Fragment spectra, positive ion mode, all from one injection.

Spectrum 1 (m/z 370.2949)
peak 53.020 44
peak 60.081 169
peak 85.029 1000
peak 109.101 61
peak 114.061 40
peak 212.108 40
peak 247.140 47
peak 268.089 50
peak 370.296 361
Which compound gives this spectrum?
Likely formula C21H40NO4 ([M]+, ion C21H40NO4+). Likely class: Fatty Acyls. Observed at 5.6 min.
Peaks: 370.296 precursor | 109.101 C8H13+ | 85.029 C4H5O2+ | 60.081 C3H10N+

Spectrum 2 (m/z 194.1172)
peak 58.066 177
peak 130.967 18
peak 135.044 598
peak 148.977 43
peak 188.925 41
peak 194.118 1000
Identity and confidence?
[M]+ of C11H16NO2; best candidate, uncertain: (4-carboxyphenyl)methyl-trimethylazanium, C[N+](C)(C)Cc1ccc(C(=O)O)cc1. Observed at 5.6 min.
Peaks: 194.118 precursor | 135.044 C8H7O2+ (loss of C3H9N) | 58.066 C3H8N+
Structure candidates for C11H16NO2 [M]+, most likely first: 0.57 (4-carboxyphenyl)methyl-trimethylazanium, C[N+](C)(C)Cc1ccc(C(=O)O)cc1 | 0.06 (3-carboxyphenyl)methyl-trimethylazanium, C[N+](C)(C)Cc1cccc(C(=O)O)c1 | 0.37 something else

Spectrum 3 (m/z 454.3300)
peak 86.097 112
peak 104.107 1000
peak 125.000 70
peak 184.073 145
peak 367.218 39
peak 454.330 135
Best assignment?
Probably LPC O-14:0, C22H48NO6P, as [M+H]+. Observed at 5.6 min.
Peaks: 454.330 precursor | 184.073 C5H15NO4P+ | 125.000 C2H6O4P+ | 104.107 C5H14NO+ | 86.097 C5H12N+

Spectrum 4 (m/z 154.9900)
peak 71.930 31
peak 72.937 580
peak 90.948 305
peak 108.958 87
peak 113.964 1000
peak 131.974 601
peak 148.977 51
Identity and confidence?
Reads as inorganic or metal-containing ion. Observed at 5.7 min.

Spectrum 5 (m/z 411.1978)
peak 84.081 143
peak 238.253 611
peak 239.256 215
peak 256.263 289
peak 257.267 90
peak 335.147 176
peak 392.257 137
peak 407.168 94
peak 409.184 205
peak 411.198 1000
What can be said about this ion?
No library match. No formula scored well. By mass alone: 84.081 C5H10N+. Often a marker: 84.081 (lysine or pipecolate immonium); isomers are possible. Observed at 5.7 min.

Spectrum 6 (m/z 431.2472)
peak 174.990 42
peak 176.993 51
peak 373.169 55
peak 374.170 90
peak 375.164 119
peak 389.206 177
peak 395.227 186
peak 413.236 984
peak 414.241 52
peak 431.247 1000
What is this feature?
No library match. Tentative formulas, best first: C23H35N4O2S+ (score 0.10, explains 41%). Mass differences fit 2 H2O to 395.227. Observed at 5.7 min.

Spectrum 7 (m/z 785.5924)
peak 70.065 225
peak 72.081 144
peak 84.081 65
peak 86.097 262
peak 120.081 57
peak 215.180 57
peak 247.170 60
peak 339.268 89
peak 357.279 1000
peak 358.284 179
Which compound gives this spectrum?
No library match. No formula scored well. By mass alone: 120.081 C8H10N+, 86.097 C5H12N+, 84.081 C5H10N+, 72.081 C4H10N+, 70.065 C4H8N+. Often a marker: 86.097 (leucine or isoleucine immonium), 70.065 (proline immonium); isomers are possible. Observed at 5.7 min.

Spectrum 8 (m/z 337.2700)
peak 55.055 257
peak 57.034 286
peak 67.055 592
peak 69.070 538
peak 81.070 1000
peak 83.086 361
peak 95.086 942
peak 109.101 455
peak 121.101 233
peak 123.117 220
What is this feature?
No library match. No formula scored well. By mass alone: 123.117 C9H15+, 121.101 C9H13+, 109.101 C8H13+, 95.086 C7H11+, 83.086 C6H11+, 81.070 C6H9+, 69.070 C5H9+, 67.055 C5H7+, 57.034 C3H5O+, 55.055 C4H7+. Observed at 5.8 min.

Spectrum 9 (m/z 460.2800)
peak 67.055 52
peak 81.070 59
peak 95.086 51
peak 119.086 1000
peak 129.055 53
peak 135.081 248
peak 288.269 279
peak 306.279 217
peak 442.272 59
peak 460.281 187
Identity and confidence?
Tentative composition C23H43NO6P+. Another ion of the same compound would help confirm this. Observed at 5.8 min.
Peaks: 460.281 precursor | 442.272 C23H41NO5P+ (loss of H2O) | 306.279 C20H36NO+ | 288.269 C20H34N+ | 135.081 C9H11O+ | 129.055 C6H9O3+ | 119.086 C9H11+ | 95.086 C7H11+ | 81.070 C6H9+ | 67.055 C5H7+

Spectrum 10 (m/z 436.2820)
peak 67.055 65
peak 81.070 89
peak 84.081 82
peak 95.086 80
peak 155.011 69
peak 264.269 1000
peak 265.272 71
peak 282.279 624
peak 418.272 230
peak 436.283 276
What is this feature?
A weak lead: LPE O-16:2, C21H42NO6P, [M+H]+. Observed at 5.9 min.
Peaks: 436.283 precursor | 418.272 C21H41NO5P+ (loss of H2O) | 282.279 C18H36NO+ | 264.269 C18H34N+ | 155.011 C3H8O5P+ | 95.086 C7H11+ | 84.081 C5H10N+ | 81.070 C6H9+ | 67.055 C5H7+

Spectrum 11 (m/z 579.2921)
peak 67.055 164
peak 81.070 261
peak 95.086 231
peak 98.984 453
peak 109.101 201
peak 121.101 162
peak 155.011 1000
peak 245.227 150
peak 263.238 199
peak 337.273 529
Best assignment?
Tentative composition C27H48O11P+. Likely class: Glycerophospholipids. Observed at 5.9 min.
Peaks: 337.273 C21H37O3+ | 263.238 C18H31O+ | 245.227 C18H29+ | 155.011 C3H8O5P+ | 121.101 C9H13+ | 109.101 C8H13+ | 98.984 H4O4P+ | 95.086 C7H11+ | 81.070 C6H9+ | 67.055 C5H7+

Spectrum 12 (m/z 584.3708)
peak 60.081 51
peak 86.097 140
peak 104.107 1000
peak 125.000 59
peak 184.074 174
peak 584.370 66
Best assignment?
Tentative composition C31H55NO7P+. Likely class: Glycerophospholipids. Observed at 5.9 min.
Peaks: 584.370 precursor | 184.074 C5H15NO4P+ | 125.000 C2H6O4P+ | 104.107 C5H14NO+ | 86.097 C5H12N+ | 60.081 C3H10N+

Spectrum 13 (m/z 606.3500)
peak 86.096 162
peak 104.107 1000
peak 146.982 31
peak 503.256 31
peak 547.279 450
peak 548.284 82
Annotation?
A weak lead: LPC 23:5, C31H54NO7P, [M+Na]+. Observed at 5.9 min.
Peaks: 547.279 C28H45NaO7P+ (loss of C3H9N) | 104.107 C5H14NO+ | 86.096 C5H12N+

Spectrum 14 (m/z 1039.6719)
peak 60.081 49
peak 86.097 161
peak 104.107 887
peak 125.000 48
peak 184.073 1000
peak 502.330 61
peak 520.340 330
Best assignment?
Tentative composition C52H101N2O14P2+. Likely class: Glycerophospholipids. Observed at 6.0 min.
Peaks: 502.330 C26H49NO6P+ | 184.073 C5H15NO4P+ | 125.000 C2H6O4P+ | 104.107 C5H14NO+ | 86.097 C5H12N+ | 60.081 C3H10N+

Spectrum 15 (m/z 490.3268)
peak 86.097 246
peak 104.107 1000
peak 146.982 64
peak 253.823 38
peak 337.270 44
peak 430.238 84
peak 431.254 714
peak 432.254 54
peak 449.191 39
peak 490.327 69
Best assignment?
Probably LPC O-15:0, C23H50NO6P, as [M+Na]+. Observed at 6.0 min.
Peaks: 490.327 precursor | 431.254 C20H41NaO6P+ (loss of C3H9N) | 337.270 C19H38NaO3+ | 146.982 C2H5NaO4P+ | 104.107 C5H14NO+ | 86.097 C5H12N+

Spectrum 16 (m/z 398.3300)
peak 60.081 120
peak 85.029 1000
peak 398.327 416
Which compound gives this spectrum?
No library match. No formula scored well. By mass alone: 85.029 C4H5O2+, 60.081 C3H10N+. Often a marker: 85.029 (the acylcarnitine marker); isomers are possible. Observed at 6.1 min.

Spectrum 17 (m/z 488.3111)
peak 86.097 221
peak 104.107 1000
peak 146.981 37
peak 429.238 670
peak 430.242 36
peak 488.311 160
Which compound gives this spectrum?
Likely formula C23H48NO6P ([M+Na]+, ion C23H48NNaO6P+). Likely class: Glycerophospholipids. Observed at 6.1 min.
Peaks: 488.311 precursor | 429.238 C20H39NaO6P+ (loss of C3H9N) | 104.107 C5H14NO+ | 86.097 C5H12N+

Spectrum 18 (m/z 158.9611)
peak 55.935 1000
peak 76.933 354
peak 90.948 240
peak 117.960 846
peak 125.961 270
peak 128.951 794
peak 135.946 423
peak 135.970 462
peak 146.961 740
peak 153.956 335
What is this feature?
Reads as inorganic or metal-containing ion. Observed at 6.1 min.

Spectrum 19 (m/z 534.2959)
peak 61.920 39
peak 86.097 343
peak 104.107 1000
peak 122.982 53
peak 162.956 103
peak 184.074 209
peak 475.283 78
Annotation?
Probably LPC 16:0 or its isomer PC O-16:0, C24H50NO7P, as [M+K]+. Observed at 6.1 min.
Peaks: 162.956 C2H5KO4P+ | 104.107 C5H14NO+ | 86.097 C5H12N+

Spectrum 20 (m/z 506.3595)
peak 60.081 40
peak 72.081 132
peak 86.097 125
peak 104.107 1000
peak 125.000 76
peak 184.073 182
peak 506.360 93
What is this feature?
Probably LPC O-18:2, C26H52NO6P, as [M+H]+. Observed at 6.1 min.
Peaks: 506.360 precursor | 184.073 C5H15NO4P+ | 125.000 C2H6O4P+ | 104.107 C5H14NO+ | 86.097 C5H12N+ | 72.081 C4H10N+

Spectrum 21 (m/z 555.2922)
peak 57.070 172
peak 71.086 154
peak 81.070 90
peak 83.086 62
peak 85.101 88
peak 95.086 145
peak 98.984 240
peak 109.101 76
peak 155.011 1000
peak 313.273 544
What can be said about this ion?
Probably LPI 16:0, C25H49O12P, as [M+H-H2O]+. Observed at 6.1 min.
Peaks: 313.273 C19H37O3+ | 155.011 C3H8O5P+ | 109.101 C8H13+ | 98.984 H4O4P+ | 95.086 C7H11+ | 85.101 C6H13+ | 83.086 C6H11+ | 81.070 C6H9+ | 71.086 C5H11+ | 57.070 C4H9+

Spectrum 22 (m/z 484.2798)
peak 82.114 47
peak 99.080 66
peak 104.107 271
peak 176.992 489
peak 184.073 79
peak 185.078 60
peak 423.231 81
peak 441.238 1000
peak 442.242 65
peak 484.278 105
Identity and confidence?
A weak lead: LPE O-18:3, C23H44NO6P, [M+Na]+. Observed at 6.1 min.
Peaks: 484.278 precursor | 441.238 C21H39NaO6P+ (loss of C2H5N) | 176.992 C3H7NaO5P+ | 104.107 C5H14NO+ | 99.080 C6H11O+

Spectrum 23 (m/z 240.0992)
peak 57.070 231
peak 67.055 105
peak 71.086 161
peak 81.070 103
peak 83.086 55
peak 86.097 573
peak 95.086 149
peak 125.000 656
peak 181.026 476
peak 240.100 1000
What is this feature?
Tentative composition C8H19NO5P+. Observed at 6.1 min.
Peaks: 240.100 precursor | 181.026 C5H10O5P+ (loss of C3H9N) | 125.000 C2H6O4P+ | 95.086 C7H11+ | 86.097 C5H12N+ | 83.086 C6H11+ | 81.070 C6H9+ | 71.086 C5H11+ | 67.055 C5H7+ | 57.070 C4H9+
Structure candidates for C8H20NO6P [M+H-H2O]+, most likely first: 0.30 Glycero-3-phosphocholine, C[N+](C)(C)CCOP(=O)([O-])OCC(O)CO | 0.70 something else

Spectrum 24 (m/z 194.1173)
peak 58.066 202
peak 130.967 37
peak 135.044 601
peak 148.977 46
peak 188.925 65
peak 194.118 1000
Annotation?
[M]+ of C11H16NO2; best candidate, uncertain: (4-carboxyphenyl)methyl-trimethylazanium, C[N+](C)(C)Cc1ccc(C(=O)O)cc1. Observed at 6.1 min.
Peaks: 194.118 precursor | 135.044 C8H7O2+ (loss of C3H9N) | 58.066 C3H8N+
Structure candidates for C11H16NO2 [M]+, most likely first: 0.57 (4-carboxyphenyl)methyl-trimethylazanium, C[N+](C)(C)Cc1ccc(C(=O)O)cc1 | 0.06 (3-carboxyphenyl)methyl-trimethylazanium, C[N+](C)(C)Cc1cccc(C(=O)O)c1 | 0.37 something else

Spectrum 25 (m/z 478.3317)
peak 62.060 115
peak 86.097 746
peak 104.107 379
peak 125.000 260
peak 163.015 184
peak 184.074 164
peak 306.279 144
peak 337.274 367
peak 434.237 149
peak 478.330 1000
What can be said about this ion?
A weak lead: LPC O-16:2, C24H48NO6P, [M+H]+. Observed at 6.1 min.
Peaks: 478.330 precursor | 337.274 C21H37O3+ | 306.279 C20H36NO+ | 184.074 C5H15NO4P+ | 163.015 C5H8O4P+ | 125.000 C2H6O4P+ | 104.107 C5H14NO+ | 86.097 C5H12N+ | 62.060 C2H8NO+

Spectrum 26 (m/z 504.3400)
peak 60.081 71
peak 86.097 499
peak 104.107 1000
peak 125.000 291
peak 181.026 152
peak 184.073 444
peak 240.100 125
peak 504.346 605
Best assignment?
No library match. No formula scored well. By mass alone: 104.107 C5H14NO+, 86.097 C5H12N+, 60.081 C3H10N+. Often a marker: 104.107 (choline); isomers are possible. Observed at 6.2 min.

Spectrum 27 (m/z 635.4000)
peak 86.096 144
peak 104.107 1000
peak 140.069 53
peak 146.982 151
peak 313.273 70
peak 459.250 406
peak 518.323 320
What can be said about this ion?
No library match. No formula scored well. By mass alone: 104.107 C5H14NO+, 86.096 C5H12N+. Often a marker: 104.107 (choline); isomers are possible. Observed at 6.2 min.

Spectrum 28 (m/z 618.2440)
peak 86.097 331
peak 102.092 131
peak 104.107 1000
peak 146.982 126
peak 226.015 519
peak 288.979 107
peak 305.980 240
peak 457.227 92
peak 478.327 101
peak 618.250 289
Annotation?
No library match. No formula scored well. By mass alone: 104.107 C5H14NO+, 102.092 C5H12NO+, 86.097 C5H12N+. Often a marker: 104.107 (choline), 86.097 (leucine or isoleucine immonium); isomers are possible. Observed at 6.2 min.

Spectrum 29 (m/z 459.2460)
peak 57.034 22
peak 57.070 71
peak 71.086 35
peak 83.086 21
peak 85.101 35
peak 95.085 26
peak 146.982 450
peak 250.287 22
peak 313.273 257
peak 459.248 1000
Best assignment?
Tentative composition C21H41NaO7P+. Likely class: Glycerophospholipids. Observed at 6.2 min.
Peaks: 459.248 precursor | 313.273 C19H37O3+ | 146.982 C2H5NaO4P+ | 95.085 C7H11+ | 85.101 C6H13+ | 83.086 C6H11+ | 71.086 C5H11+ | 57.070 C4H9+ | 57.034 C3H5O+
Structure candidates for C21H41O7P [M+Na]+, most likely first: 0.12 CCCCCCCCCCCCCCCC(=O)OCC(O)COP1(=O)OCCO1 (in silico) | 0.88 something else

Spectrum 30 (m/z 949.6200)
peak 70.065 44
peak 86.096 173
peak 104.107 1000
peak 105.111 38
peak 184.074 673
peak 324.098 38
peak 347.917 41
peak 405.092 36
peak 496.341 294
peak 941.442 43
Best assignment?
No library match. No formula scored well. By mass alone: 104.107 C5H14NO+, 86.096 C5H12N+. Often a marker: 104.107 (choline); isomers are possible. Observed at 6.2 min.

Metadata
Source: Mus musculus
Mass spectrometer: Q Exactive
Study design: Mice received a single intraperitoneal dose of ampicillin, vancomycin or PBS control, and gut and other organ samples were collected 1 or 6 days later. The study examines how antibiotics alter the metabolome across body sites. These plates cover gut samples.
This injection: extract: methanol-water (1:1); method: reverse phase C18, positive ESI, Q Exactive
Study: ABX 3D Mouse Plates 1-16
MassIVE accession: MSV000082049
